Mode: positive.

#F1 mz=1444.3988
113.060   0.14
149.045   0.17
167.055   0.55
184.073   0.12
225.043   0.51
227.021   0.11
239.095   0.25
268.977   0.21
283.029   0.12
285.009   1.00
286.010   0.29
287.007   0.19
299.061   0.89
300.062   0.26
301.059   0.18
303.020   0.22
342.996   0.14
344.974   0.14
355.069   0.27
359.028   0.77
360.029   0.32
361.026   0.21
Reads as siloxane background ion. Estimated probability 0.95. Retention time: 63.5 min.

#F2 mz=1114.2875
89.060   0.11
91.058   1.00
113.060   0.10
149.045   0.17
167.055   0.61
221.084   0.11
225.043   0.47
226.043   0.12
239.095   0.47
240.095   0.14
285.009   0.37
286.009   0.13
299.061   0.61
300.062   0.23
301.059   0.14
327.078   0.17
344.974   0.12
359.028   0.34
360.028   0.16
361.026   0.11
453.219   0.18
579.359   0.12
Reads as siloxane background ion. Estimated probability 0.95. Retention time: 63.5 min.

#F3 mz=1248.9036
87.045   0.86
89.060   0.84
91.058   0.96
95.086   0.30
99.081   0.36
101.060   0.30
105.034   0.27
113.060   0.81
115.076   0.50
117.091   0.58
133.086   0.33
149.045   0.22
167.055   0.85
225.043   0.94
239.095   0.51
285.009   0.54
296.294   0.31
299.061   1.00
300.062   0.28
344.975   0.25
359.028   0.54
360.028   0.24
Fragments with one fitting formula: 89.060 C4H9O2+, 87.045 C4H7O2+. No formula scored well. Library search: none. Retention time: 63.6 min.

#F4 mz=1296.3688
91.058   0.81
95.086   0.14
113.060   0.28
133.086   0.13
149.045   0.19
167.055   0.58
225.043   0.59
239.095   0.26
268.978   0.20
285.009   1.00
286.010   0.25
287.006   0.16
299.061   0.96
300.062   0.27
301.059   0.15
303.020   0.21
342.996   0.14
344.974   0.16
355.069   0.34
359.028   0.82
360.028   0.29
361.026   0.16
Reads as siloxane background ion. Estimated probability 0.95. Retention time: 63.6 min.

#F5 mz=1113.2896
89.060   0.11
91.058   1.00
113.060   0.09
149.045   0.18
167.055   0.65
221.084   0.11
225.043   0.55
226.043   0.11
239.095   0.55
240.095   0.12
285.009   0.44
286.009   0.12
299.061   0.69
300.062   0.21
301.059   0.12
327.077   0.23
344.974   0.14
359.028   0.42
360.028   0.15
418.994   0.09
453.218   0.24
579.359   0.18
Reads as siloxane background ion. Estimated probability 0.95. Retention time: 63.6 min.

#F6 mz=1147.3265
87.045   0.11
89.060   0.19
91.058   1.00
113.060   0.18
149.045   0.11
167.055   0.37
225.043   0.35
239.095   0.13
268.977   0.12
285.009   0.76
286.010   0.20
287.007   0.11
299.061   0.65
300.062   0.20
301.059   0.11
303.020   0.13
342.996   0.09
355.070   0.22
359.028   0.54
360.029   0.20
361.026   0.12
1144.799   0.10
Reads as siloxane background ion. Estimated probability 0.95. Retention time: 63.6 min.

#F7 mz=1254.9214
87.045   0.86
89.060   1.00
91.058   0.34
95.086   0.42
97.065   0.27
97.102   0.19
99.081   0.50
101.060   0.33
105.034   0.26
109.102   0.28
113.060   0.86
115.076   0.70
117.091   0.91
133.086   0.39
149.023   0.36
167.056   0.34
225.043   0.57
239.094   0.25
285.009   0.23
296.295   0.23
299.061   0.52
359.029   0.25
Fragments with one fitting formula: 97.102 C7H13+, 89.060 C4H9O2+, 87.045 C4H7O2+. No formula scored well. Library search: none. Retention time: 63.6 min.

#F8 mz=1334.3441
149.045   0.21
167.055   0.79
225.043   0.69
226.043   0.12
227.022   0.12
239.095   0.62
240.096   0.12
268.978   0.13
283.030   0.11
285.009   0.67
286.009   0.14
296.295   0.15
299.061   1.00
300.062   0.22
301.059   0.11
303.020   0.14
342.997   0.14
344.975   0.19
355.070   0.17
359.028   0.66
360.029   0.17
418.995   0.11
Reads as siloxane background ion. Estimated probability 0.95. Retention time: 63.6 min.

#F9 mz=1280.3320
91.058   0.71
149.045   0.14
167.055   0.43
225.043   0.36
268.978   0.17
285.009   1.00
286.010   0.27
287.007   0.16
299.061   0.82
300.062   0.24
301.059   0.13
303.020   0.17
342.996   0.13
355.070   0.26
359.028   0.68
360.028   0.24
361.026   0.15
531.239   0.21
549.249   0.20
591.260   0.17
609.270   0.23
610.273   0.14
Reads as siloxane background ion. Estimated probability 0.95. Retention time: 63.6 min.

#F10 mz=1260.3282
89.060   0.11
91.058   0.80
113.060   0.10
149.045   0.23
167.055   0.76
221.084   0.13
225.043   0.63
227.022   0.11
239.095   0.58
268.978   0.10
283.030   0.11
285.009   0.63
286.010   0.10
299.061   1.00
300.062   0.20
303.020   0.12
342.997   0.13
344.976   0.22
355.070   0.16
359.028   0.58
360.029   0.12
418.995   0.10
Reads as siloxane background ion. Estimated probability 0.95. Retention time: 63.6 min.

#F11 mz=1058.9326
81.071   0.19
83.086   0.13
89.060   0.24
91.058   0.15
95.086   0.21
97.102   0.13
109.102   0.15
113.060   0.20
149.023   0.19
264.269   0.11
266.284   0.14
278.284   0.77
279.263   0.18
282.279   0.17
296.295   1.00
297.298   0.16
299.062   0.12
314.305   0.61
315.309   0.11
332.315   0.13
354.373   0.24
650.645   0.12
Fragments with one fitting formula: 97.102 C7H13+, 89.060 C4H9O2+, 83.086 C6H11+, 81.071 C6H9+. No formula scored well. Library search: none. Retention time: 63.6 min.

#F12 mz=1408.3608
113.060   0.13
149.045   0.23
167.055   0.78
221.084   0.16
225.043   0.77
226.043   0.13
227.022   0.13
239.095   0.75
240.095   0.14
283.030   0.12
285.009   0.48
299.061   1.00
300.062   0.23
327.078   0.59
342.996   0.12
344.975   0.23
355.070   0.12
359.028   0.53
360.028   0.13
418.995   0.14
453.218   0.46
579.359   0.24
Reads as siloxane background ion. Estimated probability 0.95. Retention time: 63.7 min.

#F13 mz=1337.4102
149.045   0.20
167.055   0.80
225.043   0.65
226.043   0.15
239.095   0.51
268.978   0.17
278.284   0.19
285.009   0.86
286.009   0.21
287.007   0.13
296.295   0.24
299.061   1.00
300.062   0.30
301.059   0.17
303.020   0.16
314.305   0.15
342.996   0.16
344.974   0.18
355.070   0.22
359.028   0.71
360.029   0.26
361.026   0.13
Reads as siloxane background ion. Estimated probability 0.95. Retention time: 63.7 min.

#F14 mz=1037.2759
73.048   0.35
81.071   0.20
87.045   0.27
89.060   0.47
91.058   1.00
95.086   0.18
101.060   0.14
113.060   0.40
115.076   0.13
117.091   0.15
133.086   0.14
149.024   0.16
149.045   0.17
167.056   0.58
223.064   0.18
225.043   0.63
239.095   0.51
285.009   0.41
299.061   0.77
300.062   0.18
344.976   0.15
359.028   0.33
Reads as siloxane background ion. Estimated probability 0.95. Retention time: 63.7 min.

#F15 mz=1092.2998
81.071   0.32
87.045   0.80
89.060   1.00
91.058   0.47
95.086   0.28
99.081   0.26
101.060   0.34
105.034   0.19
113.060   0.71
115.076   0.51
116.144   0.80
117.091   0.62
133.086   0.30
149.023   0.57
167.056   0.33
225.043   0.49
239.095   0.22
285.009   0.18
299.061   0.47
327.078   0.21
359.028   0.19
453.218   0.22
Fragments with one fitting formula: 116.144 C7H18N+, 89.060 C4H9O2+, 87.045 C4H7O2+, 81.071 C6H9+. No formula scored well. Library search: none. Retention time: 63.8 min.

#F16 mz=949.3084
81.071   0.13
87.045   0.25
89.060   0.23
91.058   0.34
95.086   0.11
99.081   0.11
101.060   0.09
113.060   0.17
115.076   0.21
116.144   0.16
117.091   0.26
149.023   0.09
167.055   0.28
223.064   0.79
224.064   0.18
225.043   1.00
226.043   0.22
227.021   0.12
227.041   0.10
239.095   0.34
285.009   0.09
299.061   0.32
Fragments with one fitting formula: 116.144 C7H18N+, 89.060 C4H9O2+, 87.045 C4H7O2+, 81.071 C6H9+. No formula scored well. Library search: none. Retention time: 63.8 min.

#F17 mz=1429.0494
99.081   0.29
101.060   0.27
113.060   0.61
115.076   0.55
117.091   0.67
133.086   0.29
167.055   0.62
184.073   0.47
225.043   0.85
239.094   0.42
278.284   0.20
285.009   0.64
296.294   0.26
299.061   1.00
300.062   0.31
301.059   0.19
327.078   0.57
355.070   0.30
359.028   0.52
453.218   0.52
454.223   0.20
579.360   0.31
Reads as siloxane background ion. Estimated probability 0.95. Retention time: 63.8 min.

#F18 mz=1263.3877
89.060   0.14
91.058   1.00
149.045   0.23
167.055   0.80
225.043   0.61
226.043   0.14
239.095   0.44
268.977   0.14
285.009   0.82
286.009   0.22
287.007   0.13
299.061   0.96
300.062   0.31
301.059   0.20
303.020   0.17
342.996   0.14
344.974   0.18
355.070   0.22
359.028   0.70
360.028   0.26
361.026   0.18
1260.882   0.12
Reads as siloxane background ion. Estimated probability 0.95. Retention time: 63.8 min.

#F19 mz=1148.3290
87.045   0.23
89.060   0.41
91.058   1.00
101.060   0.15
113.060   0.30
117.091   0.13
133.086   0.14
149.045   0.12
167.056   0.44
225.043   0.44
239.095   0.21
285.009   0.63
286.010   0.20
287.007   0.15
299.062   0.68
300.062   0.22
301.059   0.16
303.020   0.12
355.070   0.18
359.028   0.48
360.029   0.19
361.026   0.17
Reads as siloxane background ion. Estimated probability 0.95. Retention time: 63.8 min.

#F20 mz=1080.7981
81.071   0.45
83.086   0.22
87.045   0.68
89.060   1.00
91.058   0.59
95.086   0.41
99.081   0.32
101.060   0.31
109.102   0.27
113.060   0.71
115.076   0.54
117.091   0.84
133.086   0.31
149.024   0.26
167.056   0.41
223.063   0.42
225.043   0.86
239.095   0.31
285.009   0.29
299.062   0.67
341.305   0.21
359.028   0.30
Fragments with one fitting formula: 89.060 C4H9O2+, 87.045 C4H7O2+, 83.086 C6H11+, 81.071 C6H9+. No formula scored well. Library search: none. Retention time: 63.8 min.

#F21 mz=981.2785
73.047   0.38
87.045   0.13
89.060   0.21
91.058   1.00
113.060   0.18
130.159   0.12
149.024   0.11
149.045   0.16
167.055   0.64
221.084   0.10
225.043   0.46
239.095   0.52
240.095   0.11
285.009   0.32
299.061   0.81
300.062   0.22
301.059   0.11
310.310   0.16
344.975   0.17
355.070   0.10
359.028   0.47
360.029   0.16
Reads as siloxane background ion. Estimated probability 0.95. Retention time: 63.8 min.

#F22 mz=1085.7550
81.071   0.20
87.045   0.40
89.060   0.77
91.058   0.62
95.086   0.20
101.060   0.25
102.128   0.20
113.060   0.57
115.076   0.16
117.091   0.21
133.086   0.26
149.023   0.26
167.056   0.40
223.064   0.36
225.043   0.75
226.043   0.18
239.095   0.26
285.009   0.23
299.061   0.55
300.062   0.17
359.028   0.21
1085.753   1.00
Fragments with one fitting formula: 102.128 C6H16N+, 89.060 C4H9O2+, 87.045 C4H7O2+, 81.071 C6H9+. No formula scored well. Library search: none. Retention time: 63.8 min.

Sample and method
Source: Theonella swinhoei
Instrument: Q Exactive
Sample: strain: yellow chemotype
Title: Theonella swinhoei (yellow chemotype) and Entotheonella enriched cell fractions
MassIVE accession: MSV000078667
